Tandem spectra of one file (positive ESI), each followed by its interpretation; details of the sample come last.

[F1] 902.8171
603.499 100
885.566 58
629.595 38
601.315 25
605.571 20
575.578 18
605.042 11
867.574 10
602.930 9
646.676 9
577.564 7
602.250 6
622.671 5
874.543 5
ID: Best ion formula, uncertain: C57H108NO6+. Elutes at 1735 s.
Fragment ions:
  575.578 C39H75O2+
  603.499 C38H67O5+

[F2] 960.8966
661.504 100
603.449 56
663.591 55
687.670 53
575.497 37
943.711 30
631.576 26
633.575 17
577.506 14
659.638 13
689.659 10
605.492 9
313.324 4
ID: Best ion formula, uncertain: C61H118NO6+. Much of the strong signal is not assigned to this ion. Elutes at 1754 s.

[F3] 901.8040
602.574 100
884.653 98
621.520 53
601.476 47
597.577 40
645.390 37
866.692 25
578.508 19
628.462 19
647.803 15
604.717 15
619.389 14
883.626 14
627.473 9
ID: Best ion formula, uncertain: C57H106NO6+. What was isolated is the M+1 isotope of that ion. Elutes at 1799 s.

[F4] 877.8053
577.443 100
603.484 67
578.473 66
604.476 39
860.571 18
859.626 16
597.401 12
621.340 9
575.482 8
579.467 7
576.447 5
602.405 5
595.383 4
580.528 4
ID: Best ion formula, uncertain: C55H106NO6+. What was isolated is the M+1 isotope of that ion. Elutes at 1826 s.

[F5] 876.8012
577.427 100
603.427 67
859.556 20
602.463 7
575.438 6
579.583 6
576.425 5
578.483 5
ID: Best ion formula, uncertain: C55H106NO6+. A better scan would help confirm this. Much of the strong signal is not assigned to this ion. Elutes at 1830 s.

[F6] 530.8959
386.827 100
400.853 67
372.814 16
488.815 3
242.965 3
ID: Likely inorganic or metal-containing ion. Elutes at 1881 s.

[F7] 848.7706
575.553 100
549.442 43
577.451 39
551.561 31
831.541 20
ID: Best ion formula, uncertain: C53H102NO6+. A better scan would help confirm this. Elutes at 1764 s.

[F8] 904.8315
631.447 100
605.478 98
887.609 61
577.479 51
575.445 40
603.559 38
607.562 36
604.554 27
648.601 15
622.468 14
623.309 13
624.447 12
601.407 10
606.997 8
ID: Best ion formula, uncertain: C57H110NO6+. Much of the strong signal is not assigned to this ion. Elutes at 1811 s.

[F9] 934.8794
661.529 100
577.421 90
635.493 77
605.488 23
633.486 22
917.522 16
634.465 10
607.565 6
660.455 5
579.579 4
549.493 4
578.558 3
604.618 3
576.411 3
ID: Best ion formula, uncertain: C59H116NO6+. Much of the strong signal is not assigned to this ion. Elutes at 1742 s.

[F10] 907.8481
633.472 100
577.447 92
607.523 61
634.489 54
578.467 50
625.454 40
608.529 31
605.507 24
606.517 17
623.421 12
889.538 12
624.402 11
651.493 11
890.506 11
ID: Best ion formula, uncertain: C57H112NO6+. What was isolated is the M+1 isotope of that ion. Elutes at 1723 s.

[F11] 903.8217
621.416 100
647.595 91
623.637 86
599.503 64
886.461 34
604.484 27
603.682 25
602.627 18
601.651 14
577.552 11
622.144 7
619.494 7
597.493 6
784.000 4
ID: Best ion formula, uncertain: C57H108NO6+. What was isolated is the M+1 isotope of that ion. Elutes at 1853 s.

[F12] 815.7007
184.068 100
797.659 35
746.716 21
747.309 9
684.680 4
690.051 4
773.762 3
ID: Composition C47H96N2O6P+; not identified further. Elutes at 1860 s.

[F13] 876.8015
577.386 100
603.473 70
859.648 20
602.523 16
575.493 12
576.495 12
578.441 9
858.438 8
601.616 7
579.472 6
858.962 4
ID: Best ion formula, uncertain: C55H106NO6+. A better scan would help confirm this. Much of the strong signal is not assigned to this ion. Elutes at 1762 s.

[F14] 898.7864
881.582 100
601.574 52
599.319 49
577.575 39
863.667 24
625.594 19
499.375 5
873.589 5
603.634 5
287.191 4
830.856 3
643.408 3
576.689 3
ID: Best ion formula, uncertain: C57H104NO6+. Much of the strong signal is not assigned to this ion. Elutes at 1710 s.

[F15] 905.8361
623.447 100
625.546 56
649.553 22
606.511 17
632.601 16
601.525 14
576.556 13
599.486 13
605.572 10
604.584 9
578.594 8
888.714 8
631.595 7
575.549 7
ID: Best ion formula, uncertain: C57H110NO6+. What was isolated is the M+1 isotope of that ion. Elutes at 1818 s.

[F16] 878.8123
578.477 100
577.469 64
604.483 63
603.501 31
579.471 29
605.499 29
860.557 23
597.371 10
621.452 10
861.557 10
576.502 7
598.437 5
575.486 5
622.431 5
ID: Best ion formula, uncertain: C55H108NO6+. A better scan would help confirm this. Much of the strong signal is not assigned to this ion. Elutes at 1808 s.

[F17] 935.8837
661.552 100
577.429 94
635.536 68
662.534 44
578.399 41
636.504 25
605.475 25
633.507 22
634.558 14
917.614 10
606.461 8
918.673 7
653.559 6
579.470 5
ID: Best ion formula, uncertain: C59H116NO6+. What was isolated is the M+1 isotope of that ion. Elutes at 1725 s.

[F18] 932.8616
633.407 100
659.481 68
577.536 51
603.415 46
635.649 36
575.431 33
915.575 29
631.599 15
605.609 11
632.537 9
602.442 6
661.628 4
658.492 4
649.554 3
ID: Best ion formula, uncertain: C59H114NO6+. Much of the strong signal is not assigned to this ion. Elutes at 1756 s.

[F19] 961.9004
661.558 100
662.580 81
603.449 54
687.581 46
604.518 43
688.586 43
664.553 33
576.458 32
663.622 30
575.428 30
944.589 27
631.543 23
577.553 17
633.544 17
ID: Best ion formula, uncertain: C61H118NO6+. What was isolated is the M+1 isotope of that ion. Elutes at 1714 s.

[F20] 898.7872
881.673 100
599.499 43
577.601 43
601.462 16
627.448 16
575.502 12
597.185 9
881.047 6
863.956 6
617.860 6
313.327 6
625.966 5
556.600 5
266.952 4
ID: Composition C57H104NO6+; not identified further. Much of the strong signal is not assigned to this ion. Elutes at 1794 s.

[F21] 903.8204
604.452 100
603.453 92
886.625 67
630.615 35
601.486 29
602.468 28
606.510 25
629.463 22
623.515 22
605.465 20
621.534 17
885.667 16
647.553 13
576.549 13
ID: Best ion formula, uncertain: C57H108NO6+. What was isolated is the M+1 isotope of that ion. Elutes at 1713 s.

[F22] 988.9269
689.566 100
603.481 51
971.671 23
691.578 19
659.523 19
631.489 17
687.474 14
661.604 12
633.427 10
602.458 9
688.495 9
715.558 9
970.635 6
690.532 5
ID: Best ion formula, uncertain: C63H122NO6+. Much of the strong signal is not assigned to this ion. Elutes at 1718 s.

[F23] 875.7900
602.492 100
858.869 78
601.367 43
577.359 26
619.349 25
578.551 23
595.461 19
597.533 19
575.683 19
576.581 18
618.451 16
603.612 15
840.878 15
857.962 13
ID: Best ion formula, uncertain: C59H103O4+. A better scan would help confirm this. Much of the strong signal is not assigned to this ion. Elutes at 1711 s.

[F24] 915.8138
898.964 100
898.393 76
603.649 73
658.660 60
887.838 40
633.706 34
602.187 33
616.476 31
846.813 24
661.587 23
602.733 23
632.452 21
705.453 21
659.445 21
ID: Best ion formula, uncertain: C57H107N2O6+. Another ion of the same compound would help confirm this. Much of the strong signal is not assigned to this ion. Elutes at 1703 s.

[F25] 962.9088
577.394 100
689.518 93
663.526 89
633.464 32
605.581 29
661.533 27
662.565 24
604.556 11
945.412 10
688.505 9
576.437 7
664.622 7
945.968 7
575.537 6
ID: Best ion formula, uncertain: C61H120NO6+. Much of the strong signal is not assigned to this ion. Elutes at 1746 s.

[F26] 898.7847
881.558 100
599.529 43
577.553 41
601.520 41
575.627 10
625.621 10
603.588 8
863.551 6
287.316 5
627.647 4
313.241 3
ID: Best ion formula, uncertain: C57H104NO6+. Elutes at 1726 s.
Fragment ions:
  577.553 C38H73O3+
  599.529 C36H71O6+
  601.520 C39H69O4+
  603.588 C44H75+
  627.647 C44H83O+

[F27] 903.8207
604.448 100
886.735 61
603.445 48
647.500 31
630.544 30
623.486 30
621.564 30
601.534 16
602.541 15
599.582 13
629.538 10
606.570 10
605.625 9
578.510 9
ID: Best ion formula, uncertain: C57H108NO6+. What was isolated is the M+1 isotope of that ion. Elutes at 1785 s.

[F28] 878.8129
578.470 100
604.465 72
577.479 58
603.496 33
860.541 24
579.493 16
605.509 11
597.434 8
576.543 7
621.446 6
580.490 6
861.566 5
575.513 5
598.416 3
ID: Best ion formula, uncertain: C55H108NO6+. A better scan would help confirm this. Much of the strong signal is not assigned to this ion. Elutes at 1743 s.

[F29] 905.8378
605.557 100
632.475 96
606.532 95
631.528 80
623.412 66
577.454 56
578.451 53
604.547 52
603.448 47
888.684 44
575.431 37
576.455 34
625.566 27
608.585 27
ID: Best ion formula, uncertain: C57H110NO6+. What was isolated is the M+1 isotope of that ion. Elutes at 1747 s.

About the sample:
Organism: Mus musculus
Instrument: LTQ-FT Thermo Scientific
Study design: Lipid droplets were isolated from hepatocytes of mice that were fed normal chow, fasted, or fed a high-fat diet. Lipidomic profiles of triacylglycerols and phospholipids were compared to see how nutritional stress changes the lipid droplet lipidome.
Genotype: wild type
Material: hepatocyte lipid droplets
Method: phospholipid positive mode LC-MS, FT-ICR
Treatment: fed normal chow diet
Project: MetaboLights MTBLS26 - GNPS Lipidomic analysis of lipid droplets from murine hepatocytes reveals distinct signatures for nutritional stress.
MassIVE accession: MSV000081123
